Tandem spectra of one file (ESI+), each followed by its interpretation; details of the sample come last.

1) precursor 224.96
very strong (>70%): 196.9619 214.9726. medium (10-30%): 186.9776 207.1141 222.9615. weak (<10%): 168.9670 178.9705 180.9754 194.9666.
Reads as inorganic or metal-containing ion. Confidence 0.80. RT = 2.0 min

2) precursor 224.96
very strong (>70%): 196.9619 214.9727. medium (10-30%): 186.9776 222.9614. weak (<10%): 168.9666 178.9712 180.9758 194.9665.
Reads as inorganic or metal-containing ion. Confidence 0.80. RT = 1.5 min

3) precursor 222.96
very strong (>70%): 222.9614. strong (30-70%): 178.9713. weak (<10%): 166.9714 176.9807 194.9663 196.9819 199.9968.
Reads as inorganic or metal-containing ion. Confidence 0.80. RT = 1.8 min

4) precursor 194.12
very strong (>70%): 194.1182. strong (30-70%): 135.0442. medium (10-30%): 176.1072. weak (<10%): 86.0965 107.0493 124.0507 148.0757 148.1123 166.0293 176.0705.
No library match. No confident formula. Fragments with one fitting formula: 86.0965 C5H12N+. RT = 2.1 min

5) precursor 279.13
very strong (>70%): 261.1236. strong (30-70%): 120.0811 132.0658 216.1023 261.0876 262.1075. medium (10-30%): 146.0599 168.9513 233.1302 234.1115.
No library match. No confident formula. Fragments with one fitting formula: 132.0658 C5H10NO3+, 120.0811 C8H10N+. Often a marker: 120.0811 (phenylalanine immonium); isomers are possible. RT = 2.2 min

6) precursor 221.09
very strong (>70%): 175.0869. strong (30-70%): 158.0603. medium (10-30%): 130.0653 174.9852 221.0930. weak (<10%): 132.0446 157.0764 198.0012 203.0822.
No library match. No confident formula. RT = 1.6 min

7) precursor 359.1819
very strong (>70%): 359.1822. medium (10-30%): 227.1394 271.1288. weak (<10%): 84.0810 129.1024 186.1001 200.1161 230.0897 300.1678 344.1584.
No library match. No confident formula. Fragments with one fitting formula: 129.1024 C6H13N2O+, 84.0810 C5H10N+. RT = 2.0 min

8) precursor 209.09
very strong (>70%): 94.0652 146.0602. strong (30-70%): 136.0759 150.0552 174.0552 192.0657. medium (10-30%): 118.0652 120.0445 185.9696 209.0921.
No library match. No confident formula. Fragments with one fitting formula: 94.0652 C6H8N+. RT = 1.4 min

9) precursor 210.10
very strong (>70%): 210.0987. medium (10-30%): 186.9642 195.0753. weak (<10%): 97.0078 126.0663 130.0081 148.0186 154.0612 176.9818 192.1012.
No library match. No confident formula. Fragments with one fitting formula: 154.0612 C6H8N3O2+, 126.0663 C5H8N3O+. RT = 1.6 min

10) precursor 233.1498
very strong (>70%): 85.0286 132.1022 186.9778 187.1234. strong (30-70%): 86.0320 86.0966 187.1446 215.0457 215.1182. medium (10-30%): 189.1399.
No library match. No confident formula. Fragments with one fitting formula: 132.1022 C6H14NO2+, 86.0966 C5H12N+, 85.0286 C4H5O2+. Often a marker: 86.0966 (leucine or isoleucine immonium); isomers are possible. RT = 1.9 min

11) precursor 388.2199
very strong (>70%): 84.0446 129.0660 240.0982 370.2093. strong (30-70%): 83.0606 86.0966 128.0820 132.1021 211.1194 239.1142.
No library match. No confident formula. Fragments with one fitting formula: 132.1021 C6H14NO2+, 129.0660 C5H9N2O2+, 128.0820 C5H10N3O+, 86.0966 C5H12N+, 84.0446 C4H6NO+, 83.0606 C4H7N2+. Often a marker: 86.0966 (leucine or isoleucine immonium), 84.0446 (glutamate or glutamine fragment); isomers are possible. RT = 2.2 min

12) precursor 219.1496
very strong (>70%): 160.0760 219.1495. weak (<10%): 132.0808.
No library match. No confident formula. Fragments with one fitting formula: 132.0808 C9H10N+. RT = 2.0 min

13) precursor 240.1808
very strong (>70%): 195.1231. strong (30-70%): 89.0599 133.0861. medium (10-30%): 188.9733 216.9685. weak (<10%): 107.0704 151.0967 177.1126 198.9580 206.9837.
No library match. No confident formula. Fragments with one fitting formula: 151.0967 C6H15O4+, 107.0704 C4H11O3+. RT = 1.6 min

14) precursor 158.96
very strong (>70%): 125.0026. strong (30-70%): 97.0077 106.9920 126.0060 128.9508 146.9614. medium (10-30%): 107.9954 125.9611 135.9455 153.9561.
Reads as inorganic or metal-containing ion. A better scan would help confirm this. Confidence 0.78. RT = 1.3 min

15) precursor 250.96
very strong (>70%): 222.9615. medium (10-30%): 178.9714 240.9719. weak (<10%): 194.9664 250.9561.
Reads as inorganic or metal-containing ion. Confidence 0.80. RT = 2.2 min

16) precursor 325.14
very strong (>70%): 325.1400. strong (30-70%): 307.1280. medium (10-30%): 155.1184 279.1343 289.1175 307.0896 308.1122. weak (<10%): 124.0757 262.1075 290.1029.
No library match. No confident formula. Fragments with one fitting formula: 155.1184 C8H15N2O+, 124.0757 C7H10NO+. RT = 2.2 min

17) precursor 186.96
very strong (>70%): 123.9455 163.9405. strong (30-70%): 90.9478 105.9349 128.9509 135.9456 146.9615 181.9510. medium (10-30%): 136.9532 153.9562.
Reads as inorganic or metal-containing ion. Confidence 0.80. RT = 1.8 min

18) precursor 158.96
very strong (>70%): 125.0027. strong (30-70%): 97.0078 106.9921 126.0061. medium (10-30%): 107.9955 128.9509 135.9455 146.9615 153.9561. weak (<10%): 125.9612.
Reads as inorganic or metal-containing ion. A better scan would help confirm this. Confidence 0.78. RT = 2.2 min

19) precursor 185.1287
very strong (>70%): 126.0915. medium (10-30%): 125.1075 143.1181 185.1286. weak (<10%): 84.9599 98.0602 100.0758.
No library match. No confident formula. Fragments with one fitting formula: 143.1181 C7H15N2O+, 126.0915 C7H12NO+, 125.1075 C7H13N2+, 100.0758 C5H10NO+, 98.0602 C5H8NO+. RT = 2.1 min

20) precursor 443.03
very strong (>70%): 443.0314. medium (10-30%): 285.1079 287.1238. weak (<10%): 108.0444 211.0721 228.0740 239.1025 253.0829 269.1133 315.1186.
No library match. No confident formula. Fragments with one fitting formula: 108.0444 C6H6NO+. RT = 1.9 min

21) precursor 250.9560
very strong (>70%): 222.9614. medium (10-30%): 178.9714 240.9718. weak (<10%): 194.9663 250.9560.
Reads as inorganic or metal-containing ion. Confidence 0.80. RT = 1.4 min

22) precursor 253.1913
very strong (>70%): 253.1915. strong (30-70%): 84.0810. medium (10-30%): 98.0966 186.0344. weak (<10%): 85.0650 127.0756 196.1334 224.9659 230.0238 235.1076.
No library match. No confident formula. Fragments with one fitting formula: 127.0756 C7H11O2+, 98.0966 C6H12N+, 85.0650 C5H9O+, 84.0810 C5H10N+. Often a marker: 84.0810 (lysine or pipecolate immonium); isomers are possible. RT = 1.8 min

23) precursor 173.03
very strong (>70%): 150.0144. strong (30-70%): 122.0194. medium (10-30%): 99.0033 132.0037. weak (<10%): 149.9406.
Reads as inorganic or metal-containing ion. A better scan would help confirm this. Confidence 0.78. RT = 1.5 min

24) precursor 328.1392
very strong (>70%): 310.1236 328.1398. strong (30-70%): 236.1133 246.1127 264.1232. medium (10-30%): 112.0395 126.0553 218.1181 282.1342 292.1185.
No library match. No confident formula. Fragments with one fitting formula: 126.0553 C6H8NO2+, 112.0395 C5H6NO2+. RT = 2.1 min

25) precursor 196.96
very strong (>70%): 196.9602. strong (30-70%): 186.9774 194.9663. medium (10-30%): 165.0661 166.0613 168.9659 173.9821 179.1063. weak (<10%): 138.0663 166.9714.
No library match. No confident formula. RT = 1.4 min

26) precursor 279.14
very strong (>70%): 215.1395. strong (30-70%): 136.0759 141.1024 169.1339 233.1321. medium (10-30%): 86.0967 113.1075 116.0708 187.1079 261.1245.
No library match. No confident formula. RT = 2.0 min

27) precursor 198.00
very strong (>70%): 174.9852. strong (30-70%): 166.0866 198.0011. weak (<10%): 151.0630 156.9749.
Reads as inorganic or metal-containing ion. A better scan would help confirm this. Confidence 0.52. RT = 1.9 min

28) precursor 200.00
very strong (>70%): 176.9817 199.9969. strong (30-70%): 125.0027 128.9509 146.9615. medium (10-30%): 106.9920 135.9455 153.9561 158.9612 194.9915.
Reads as inorganic or metal-containing ion. Confidence 0.80. RT = 1.8 min

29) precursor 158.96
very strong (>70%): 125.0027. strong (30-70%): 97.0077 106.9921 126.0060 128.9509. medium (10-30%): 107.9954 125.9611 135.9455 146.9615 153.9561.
Reads as inorganic or metal-containing ion. A better scan would help confirm this. Confidence 0.78. RT = 1.7 min

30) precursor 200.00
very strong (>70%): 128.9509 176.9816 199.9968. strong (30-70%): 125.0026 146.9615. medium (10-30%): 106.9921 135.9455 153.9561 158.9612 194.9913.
Reads as inorganic or metal-containing ion. Confidence 0.80. RT = 1.5 min

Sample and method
Source given for the study: Pseudonitzschia
Mass spectrometer: Q-Exactive
Sample metadata: extract: unfiltered; material: coastal seawater dissolved organic matter; setting: coastal seawater site
Dataset: Pseudonitzschia Metabolomes
Keywords: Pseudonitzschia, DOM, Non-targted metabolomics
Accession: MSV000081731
